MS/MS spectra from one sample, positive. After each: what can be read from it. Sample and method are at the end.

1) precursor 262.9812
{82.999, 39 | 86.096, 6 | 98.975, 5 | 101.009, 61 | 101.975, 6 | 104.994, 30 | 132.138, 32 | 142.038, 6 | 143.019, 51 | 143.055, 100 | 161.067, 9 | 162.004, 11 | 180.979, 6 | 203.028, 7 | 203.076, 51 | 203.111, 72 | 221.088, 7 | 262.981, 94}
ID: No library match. No confident formula. Observed at 18.4 min.

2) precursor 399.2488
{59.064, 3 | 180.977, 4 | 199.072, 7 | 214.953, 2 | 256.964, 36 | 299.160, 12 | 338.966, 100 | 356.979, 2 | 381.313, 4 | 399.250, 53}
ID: Best ion formula, uncertain: C18H40O7P+. Some main peaks are unassigned, so the spectrum may be mixed. Observed at 18.7 min.

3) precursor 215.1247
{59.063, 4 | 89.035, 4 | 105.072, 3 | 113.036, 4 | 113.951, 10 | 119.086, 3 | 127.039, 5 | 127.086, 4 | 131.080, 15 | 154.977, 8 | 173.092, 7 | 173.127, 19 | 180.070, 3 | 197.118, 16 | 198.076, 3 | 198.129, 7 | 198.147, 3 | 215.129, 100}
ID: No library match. No confident formula. Observed at 17.8 min.

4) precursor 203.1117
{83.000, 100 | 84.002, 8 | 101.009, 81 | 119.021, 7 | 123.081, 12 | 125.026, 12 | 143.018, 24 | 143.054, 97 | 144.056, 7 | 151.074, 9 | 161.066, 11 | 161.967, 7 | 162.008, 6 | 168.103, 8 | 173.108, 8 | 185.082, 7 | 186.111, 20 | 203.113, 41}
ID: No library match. No confident formula. Precursor loses C3H6 to 161.066. Observed at 18.2 min.

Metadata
Species: Homo sapiens
Genotype: scrambled shRNA control
Material: cultured cells
Strain: GSC 8-11
Dataset: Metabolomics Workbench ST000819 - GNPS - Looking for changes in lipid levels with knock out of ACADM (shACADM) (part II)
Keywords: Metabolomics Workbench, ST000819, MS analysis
